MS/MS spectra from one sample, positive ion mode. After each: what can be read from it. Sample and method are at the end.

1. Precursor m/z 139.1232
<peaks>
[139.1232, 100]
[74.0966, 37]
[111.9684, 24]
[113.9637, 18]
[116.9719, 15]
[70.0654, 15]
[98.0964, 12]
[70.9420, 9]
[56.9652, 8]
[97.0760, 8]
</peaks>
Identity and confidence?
Best ion formula, uncertain: C8H15N2+. This spectrum alone may not be enough to confirm it. RT = 167 s

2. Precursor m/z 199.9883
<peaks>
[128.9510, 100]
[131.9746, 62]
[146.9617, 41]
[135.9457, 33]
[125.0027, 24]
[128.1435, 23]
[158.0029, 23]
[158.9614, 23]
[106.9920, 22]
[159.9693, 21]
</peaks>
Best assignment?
Reads as inorganic or metal-containing ion. RT = 154 s

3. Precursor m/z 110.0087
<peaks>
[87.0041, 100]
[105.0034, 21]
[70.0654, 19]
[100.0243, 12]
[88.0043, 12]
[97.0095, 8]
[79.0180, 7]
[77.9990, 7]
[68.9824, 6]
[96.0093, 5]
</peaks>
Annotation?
Likely magnesium adduct ion: MgC3H4NO2+. RT = 205 s

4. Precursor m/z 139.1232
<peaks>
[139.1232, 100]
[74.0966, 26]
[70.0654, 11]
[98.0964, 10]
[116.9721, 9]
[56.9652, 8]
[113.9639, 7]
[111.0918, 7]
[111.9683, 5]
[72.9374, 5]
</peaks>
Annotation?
Best ion formula, uncertain: C8H15N2+. This spectrum alone may not be enough to confirm it. RT = 208 s.
Assigned peaks: 70.0654: C4H8N+ loss of C4H7N; 74.0966: C4H12N+ loss of C4H3N; 98.0964: C6H12N+ loss of C2H3N; 111.0918: C6H11N2+ loss of C2H4; 139.1232: C8H15N2+ precursor

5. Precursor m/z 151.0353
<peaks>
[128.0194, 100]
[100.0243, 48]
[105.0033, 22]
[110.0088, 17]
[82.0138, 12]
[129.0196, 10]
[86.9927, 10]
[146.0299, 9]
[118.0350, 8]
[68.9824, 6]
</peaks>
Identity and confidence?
Likely magnesium adduct ion: MgC5H7N2O2+. RT = 180 s

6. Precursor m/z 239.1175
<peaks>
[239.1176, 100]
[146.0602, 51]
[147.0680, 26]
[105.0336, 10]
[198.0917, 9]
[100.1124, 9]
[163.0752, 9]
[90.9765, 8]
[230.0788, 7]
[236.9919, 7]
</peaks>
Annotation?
Likely formula C15H14N2O ([M+H]+, ion C15H15N2O+). RT = 191 s.
Assigned peaks: 105.0336: C7H5O+; 146.0602: C9H8NO+ loss of C6H7N; 147.0680: C9H9NO+•; 198.0917: C13H12NO+ loss of C2H3N; 239.1176: C15H15N2O+ precursor

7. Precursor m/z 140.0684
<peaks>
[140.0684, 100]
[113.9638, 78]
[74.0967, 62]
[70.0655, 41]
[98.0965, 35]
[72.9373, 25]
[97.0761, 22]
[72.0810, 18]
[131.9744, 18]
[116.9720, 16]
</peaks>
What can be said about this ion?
Fragments with one fitting formula: 72.0810 C4H10N+, 70.0655 C4H8N+. Formula: undetermined. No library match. RT = 245 s

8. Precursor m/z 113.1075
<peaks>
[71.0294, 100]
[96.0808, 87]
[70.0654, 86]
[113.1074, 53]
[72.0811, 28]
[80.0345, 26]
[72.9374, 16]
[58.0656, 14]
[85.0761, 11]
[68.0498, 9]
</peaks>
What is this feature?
Likely formula C6H12N2 ([M+H]+, ion C6H13N2+). RT = 236 s.
Assigned peaks: 58.0656: C3H8N+ loss of C3H5N; 68.0498: C4H6N+ loss of C2H7N; 70.0654: C4H8N+ loss of C2H5N; 72.0811: C4H10N+ loss of C2H3N; 85.0761: C4H9N2+ loss of C2H4; 96.0808: C6H10N+ loss of NH3; 113.1074: C6H13N2+ precursor

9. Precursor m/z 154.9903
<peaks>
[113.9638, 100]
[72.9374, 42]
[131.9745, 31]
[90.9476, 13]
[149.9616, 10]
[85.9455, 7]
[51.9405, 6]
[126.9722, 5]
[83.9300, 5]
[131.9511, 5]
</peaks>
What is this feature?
Reads as inorganic or metal-containing ion. RT = 155 s

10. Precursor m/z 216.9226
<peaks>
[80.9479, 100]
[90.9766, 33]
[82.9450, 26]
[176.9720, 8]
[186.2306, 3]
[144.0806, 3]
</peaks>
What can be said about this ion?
Likely salt cluster ion: C2O2ClF3Na3+. RT = 208 s

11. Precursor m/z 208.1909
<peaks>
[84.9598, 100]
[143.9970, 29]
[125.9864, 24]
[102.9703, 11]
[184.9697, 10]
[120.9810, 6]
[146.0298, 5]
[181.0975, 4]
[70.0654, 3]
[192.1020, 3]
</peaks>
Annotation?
Best ion formula, uncertain: C10H26NO3+. This spectrum alone may not be enough to confirm it. Much of the strong signal is not assigned to this ion. RT = 172 s

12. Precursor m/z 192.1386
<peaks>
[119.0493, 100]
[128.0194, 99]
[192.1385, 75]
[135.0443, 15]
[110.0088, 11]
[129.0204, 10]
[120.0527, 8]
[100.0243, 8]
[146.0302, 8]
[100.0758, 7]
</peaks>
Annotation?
Ion formula C12H18NO+; adduct and structure open. RT = 237 s

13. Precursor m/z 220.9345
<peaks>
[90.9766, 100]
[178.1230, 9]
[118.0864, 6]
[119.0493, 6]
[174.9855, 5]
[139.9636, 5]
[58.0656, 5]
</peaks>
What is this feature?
Reads as inorganic or metal-containing ion. This scan alone may not settle the call. RT = 238 s

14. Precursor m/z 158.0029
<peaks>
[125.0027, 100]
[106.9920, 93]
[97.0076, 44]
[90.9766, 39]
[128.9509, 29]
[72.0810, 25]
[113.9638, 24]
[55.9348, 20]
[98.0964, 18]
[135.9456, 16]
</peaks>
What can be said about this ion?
Formula: undetermined. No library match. RT = 197 s

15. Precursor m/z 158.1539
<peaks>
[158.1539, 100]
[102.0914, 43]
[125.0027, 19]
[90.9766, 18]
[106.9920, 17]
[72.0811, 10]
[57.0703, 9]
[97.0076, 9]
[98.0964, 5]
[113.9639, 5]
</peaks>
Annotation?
Ion formula C9H20NO+; adduct and structure open. RT = 243 s

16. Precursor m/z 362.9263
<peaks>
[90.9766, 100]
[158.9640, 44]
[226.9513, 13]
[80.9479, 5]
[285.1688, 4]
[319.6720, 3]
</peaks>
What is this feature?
Likely salt cluster ion: C5H5O10Na6+. RT = 243 s

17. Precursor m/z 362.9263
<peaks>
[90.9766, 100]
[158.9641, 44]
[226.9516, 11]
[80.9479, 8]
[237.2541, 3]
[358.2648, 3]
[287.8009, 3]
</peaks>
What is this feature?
Reads as inorganic or metal-containing ion. RT = 218 s

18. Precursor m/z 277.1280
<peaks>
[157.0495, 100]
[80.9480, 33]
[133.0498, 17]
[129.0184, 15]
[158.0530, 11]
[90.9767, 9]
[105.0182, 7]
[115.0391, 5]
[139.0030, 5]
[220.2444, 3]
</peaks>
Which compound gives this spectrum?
[M+H]+ of C12H20O7, probably Triethyl citrate, CCOC(=O)CC(O)(CC(=O)OCC)C(=O)OCC. RT = 217 s.
Ranked candidates for C12H20O7 [M+H]+: Triethyl citrate, CCOC(=O)CC(O)(CC(=O)OCC)C(=O)OCC, p=0.83; not listed, p=0.17
Assigned peaks: 105.0182: C3H5O4+; 115.0391: C5H7O3+; 129.0184: C5H5O4+; 133.0498: C5H9O4+; 157.0495: C7H9O4+

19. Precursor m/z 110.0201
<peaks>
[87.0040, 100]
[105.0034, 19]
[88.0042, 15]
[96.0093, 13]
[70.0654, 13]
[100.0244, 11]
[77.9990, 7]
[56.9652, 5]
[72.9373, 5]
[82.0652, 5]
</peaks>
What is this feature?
Likely magnesium adduct ion: MgC2H4N3O+. RT = 188 s

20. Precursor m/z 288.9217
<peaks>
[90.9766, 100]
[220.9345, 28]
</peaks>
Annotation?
Reads as inorganic or metal-containing ion. RT = 253 s

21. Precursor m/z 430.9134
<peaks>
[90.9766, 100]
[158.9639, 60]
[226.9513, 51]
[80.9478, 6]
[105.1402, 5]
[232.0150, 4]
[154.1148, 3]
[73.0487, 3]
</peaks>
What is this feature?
Likely salt cluster ion: C6H6O12Na7+. RT = 242 s

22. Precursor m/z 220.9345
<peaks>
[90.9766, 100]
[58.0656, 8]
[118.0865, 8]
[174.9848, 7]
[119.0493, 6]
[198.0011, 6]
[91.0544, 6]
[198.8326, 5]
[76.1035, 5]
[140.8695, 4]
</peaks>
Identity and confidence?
Formula: undetermined. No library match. RT = 215 s

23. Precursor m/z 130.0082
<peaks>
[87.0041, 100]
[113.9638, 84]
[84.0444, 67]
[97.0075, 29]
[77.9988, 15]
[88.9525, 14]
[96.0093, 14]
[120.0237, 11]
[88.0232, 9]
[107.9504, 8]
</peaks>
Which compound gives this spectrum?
Formula: undetermined. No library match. RT = 164 s

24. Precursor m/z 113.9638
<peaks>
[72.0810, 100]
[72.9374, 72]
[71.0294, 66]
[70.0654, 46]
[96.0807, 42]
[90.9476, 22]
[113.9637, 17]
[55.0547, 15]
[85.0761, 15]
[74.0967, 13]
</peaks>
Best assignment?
Formula: undetermined. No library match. RT = 165 s

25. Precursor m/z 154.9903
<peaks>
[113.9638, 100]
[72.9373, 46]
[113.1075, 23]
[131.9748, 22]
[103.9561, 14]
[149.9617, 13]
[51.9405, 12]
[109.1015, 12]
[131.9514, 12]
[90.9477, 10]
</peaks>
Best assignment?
Reads as inorganic or metal-containing ion. RT = 194 s

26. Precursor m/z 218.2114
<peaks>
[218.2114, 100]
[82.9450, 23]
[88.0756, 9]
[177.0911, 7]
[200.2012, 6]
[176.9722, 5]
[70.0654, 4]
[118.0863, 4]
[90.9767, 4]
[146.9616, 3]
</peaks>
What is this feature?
Ion formula C12H28NO2+; adduct and structure open. RT = 182 s

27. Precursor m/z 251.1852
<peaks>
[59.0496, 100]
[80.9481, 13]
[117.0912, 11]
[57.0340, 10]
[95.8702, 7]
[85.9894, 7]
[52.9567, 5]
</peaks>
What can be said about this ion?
[M+H]+ of C12H26O5; best candidate, uncertain: Tetrapropylene glycol, CC(O)COC(C)COC(C)COC(C)CO. Class: Organooxygen compounds. RT = 163 s.
Ranked candidates for C12H26O5 [M+H]+: Tetrapropylene glycol, CC(O)COC(C)COC(C)COC(C)CO, p=0.51; CC(O)COC(C)COCC(C)OCC(C)O, p=0.06; 1-[2-[2-(2-hydroxypropoxy)propoxy]propoxy]propan-2-ol, CC(O)COCC(C)OCC(C)OCC(C)O, p=0.05; CC(O)COCC(C)OC(C)COCC(C)O, p=0.05; 3-[3-[3-(3-hydroxypropoxy)propoxy]propoxy]propan-1-ol, OCCCOCCCOCCCOCCCO, p=0.05; not listed, p=0.28
Assigned peaks: 57.0340: C3H5O+; 59.0496: C3H7O+; 117.0912: C6H13O2+

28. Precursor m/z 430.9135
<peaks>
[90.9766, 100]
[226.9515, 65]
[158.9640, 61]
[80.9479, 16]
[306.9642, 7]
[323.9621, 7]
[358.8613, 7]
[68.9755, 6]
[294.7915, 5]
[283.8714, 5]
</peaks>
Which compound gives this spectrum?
Likely salt cluster ion: C6H6O12Na7+. RT = 219 s

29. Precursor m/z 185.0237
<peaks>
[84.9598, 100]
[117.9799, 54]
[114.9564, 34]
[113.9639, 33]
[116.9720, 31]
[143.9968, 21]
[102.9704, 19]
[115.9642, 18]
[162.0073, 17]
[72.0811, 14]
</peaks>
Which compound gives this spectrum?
Reads as inorganic or metal-containing ion. RT = 149 s

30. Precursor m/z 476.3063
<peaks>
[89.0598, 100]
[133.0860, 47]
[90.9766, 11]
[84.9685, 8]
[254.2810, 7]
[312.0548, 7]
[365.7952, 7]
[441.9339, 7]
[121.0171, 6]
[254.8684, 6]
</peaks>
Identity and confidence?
[M+NH4]+ of C20H42O11, probably decaethylene glycol, OCCOCCOCCOCCOCCOCCOCCOCCOCCOCCO. Class: Organooxygen compounds. RT = 154 s.
Ranked candidates for C20H42O11 [M+NH4]+: decaethylene glycol, OCCOCCOCCOCCOCCOCCOCCOCCOCCOCCO, p=0.85; COC(COCCOCCOCCOCCOCCOCCOCCOCCO)OC, p=0.04; not listed, p=0.11
Assigned peaks: 89.0598: C4H9O2+ (piece *CCOCCO); 133.0860: C6H13O3+ (piece *CCOCCOCCO)

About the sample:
Organism: Homo sapiens
Instrument: Q Exactive
Study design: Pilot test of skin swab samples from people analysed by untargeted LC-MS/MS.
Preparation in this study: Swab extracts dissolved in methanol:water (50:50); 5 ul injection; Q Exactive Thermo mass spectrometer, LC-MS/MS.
Sample metadata: method: Q Exactive, LC-MS/MS; extract: methanol:water (50:50); material: skin swab
Data set: CMI Loreal pilot swab samples test
